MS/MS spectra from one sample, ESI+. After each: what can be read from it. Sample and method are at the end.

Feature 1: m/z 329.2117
# s >50%
144.1382; 149.0597 [C9H9O2+]
# m 15-50%
105.0336 [C7H5O+]; 109.1012 [C8H13+]; 121.0636 [C8H9O+]; 149.0958 [C10H13O+]
# w <15%
81.0704 [C6H9+]; 105.0688 [C8H9+]; 107.0830; 109.0641 [C7H9O+]; 119.0857 [C9H11+]; 123.0783; 127.1110 [C8H15O+]; 131.0859 [C10H11+]; 135.1168 [C10H15+]; 142.1586; 145.1018 [C11H13+]; 145.1422; 147.1159 [C11H15+]; 163.1108 [C11H15O+]; 193.1210 [C12H17O2+]; 209.1181 [C12H17O3+]
ID: Ion C21H29O3+, likely [M+H]+ of C21H28O3; structure open. Estimated probability 0.74. Retention 268 s.
Possible structures for C21H28O3 [M+H]+ (probability): CC(=O)C1(O)CCC2C3CCC4=CC(=O)C=CC4(C)C3CCC21C 0.16 | 11-Ketoprogesterone, CC(=O)C1CCC2C3CCC4=CC(=O)CCC4(C)C3C(=O)CC12C 0.06 | something else 0.78

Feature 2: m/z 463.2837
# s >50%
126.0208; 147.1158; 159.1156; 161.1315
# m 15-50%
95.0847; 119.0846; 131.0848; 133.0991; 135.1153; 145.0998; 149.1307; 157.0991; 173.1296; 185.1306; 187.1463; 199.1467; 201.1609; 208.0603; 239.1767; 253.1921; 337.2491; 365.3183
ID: Best ion formula, uncertain: C28H40NaO4+. This ion alone may not settle the call. Estimated probability 0.84. Retention 294 s.

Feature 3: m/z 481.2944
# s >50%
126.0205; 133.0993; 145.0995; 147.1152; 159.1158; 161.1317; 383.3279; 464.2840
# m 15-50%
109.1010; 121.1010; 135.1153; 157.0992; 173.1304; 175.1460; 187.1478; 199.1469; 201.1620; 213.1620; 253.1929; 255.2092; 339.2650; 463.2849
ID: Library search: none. Candidate ion formulas, none certain: C25H41N2O7+ 0.10; C22H45N2O7S+ 0.08. Neutral losses: H2O to 463.2849. Retention 296 s.

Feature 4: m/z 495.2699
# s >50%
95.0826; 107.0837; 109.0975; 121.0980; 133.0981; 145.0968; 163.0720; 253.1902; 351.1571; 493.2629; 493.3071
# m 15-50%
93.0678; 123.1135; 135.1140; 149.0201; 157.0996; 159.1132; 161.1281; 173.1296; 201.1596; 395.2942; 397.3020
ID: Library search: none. No confident formula. Retention 335 s.

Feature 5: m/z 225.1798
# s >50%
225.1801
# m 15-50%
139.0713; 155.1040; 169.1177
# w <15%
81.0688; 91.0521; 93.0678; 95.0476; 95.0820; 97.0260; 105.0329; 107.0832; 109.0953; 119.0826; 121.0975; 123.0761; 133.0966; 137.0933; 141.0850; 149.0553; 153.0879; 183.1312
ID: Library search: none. No confident formula. Neutral losses: C3H6 to 183.1312, C4H8 to 169.1177. Retention 337 s.

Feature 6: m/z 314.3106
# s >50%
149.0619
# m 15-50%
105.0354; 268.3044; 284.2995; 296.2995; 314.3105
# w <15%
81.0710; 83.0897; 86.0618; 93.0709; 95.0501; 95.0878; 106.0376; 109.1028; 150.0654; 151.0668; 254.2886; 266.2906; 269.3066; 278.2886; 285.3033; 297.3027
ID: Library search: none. No confident formula. Neutral losses: H2O to 296.2995, CH2O to 284.2995, CH2O2 to 268.3044. Retention 415 s.

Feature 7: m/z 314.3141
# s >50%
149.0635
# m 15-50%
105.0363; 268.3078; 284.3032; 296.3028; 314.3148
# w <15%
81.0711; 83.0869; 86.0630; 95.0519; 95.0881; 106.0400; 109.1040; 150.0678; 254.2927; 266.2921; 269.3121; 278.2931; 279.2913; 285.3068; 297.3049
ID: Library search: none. No confident formula. Neutral losses: H2O to 296.3028, CH2O to 284.3032, CH2O2 to 268.3078. Retention 417 s.

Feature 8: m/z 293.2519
# s >50%
81.0715 [C6H9+]; 95.0871 [C7H11+]
# m 15-50%
67.0558 [C5H7+]; 79.0563; 93.0722; 107.0873; 109.1019 [C8H13+]; 121.1048; 123.1192; 131.0868 [C10H11+]; 135.1194; 149.1344; 159.1202; 207.0565; 251.0841
# w <15%
91.0546 [C7H7+]; 105.0714 [C8H9+]; 145.1035; 147.1193; 161.0663; 173.1344; 277.0976
ID: Best ion formula, uncertain: C19H33O2+. Estimated probability 0.79. Retention 451 s.

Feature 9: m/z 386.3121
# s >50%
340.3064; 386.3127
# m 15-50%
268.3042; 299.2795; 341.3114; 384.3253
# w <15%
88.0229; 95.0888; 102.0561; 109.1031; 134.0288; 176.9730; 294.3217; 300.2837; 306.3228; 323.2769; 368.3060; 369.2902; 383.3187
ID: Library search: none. No confident formula. Neutral losses: CH2O2 to 340.3064. Fragments with one fitting formula: 102.0561 C4H8NO2+. Retention 474 s.

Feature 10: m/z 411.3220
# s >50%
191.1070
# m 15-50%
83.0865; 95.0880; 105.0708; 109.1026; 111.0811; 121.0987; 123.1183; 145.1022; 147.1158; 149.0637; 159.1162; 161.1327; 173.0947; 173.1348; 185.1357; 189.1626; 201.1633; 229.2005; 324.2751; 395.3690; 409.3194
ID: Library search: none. No confident formula. Fragments with one fitting formula: 123.1183 C9H15+, 109.1026 C8H13+, 83.0865 C6H11+. Retention 507 s.

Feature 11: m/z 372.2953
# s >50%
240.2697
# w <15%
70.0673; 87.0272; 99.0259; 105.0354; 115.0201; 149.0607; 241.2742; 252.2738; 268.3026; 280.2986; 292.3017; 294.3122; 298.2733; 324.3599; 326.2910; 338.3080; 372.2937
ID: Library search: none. Candidate ion formulas, none certain: C21H42NO2S+ 0.66. If right, neutral C21H41NO2S, [M+H]+. Under C21H42NO2S+: peaks explained: 326.2910 C20H40NS+, 298.2733 C18H36NO2+, 240.2697 C16H34N+, 87.0272 C4H7S+. Retention 511 s.

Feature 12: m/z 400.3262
# s >50%
268.3011 [C18H38N+]
# m 15-50%
269.3045
# w <15%
69.0697; 87.0276 [C4H7S+]; 97.1020; 101.0438; 109.1034; 111.1166; 115.0222 [C5H7OS+]; 163.0772; 270.3085; 280.3023; 308.3375; 320.3383; 321.3336; 322.3506; 326.3085; 354.3190 [C22H44NS+ (loss of CH2O2)]; 366.3398; 397.3279; 398.3373; 400.3233 [precursor]
ID: Ion C23H46NO2S+, likely [M+H]+ of C23H45NO2S; structure open. Estimated probability 0.78. Retention 529 s.

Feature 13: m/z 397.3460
# s >50%
397.3465 [precursor]
# m 15-50%
135.1158 [C10H15+]; 145.1004 [C11H13+]; 149.1322 [C11H17+]; 161.0951 [C11H13O+]; 172.1683; 175.1123 [C12H15O+]; 261.2563 [C19H33+]
# w <15%
81.0697 [C6H9+]; 95.0848 [C7H11+]; 107.0850 [C8H11+]; 109.1002 [C8H13+]; 147.1161 [C11H15+]; 149.0972 [C10H13O+]; 157.0996 [C12H13+]; 159.1159 [C12H15+]; 163.1121 [C11H15O+]; 171.1151 [C13H15+]; 200.1999; 228.2275; 256.2651; 395.3663
ID: Ion C28H45O+, likely [M+H]+ of C28H44O; structure open. Estimated probability 0.75. Retention 618 s.
Possible structures for C28H44O [M+H]+ (probability): CC(C)C(C)CCC(C)C1CCC2C3C=CC4=CC(=O)CCC4(C)C3CCC12C (in silico) 0.08 | CCC(C)CCCC(C)C1CCC2C3=CCC4=CC(=O)CCC4(C)C3CCC21C 0.07 | campesta-3,5-dien-7-one, CC(C)C(C)CCC(C)C1CCC2C3C(=O)C=C4C=CCCC4(C)C3CCC12C 0.06 | something else 0.79

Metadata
Organism or sample type: Homo sapiens
Mass spectrometer: maXis
Preparation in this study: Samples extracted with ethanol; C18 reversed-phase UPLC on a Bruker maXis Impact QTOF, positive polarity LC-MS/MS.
Material: feces
Method: C18 RP-UPLC maXis Impact positive mode
Clinical group: healthy late preterm infant
Keywords: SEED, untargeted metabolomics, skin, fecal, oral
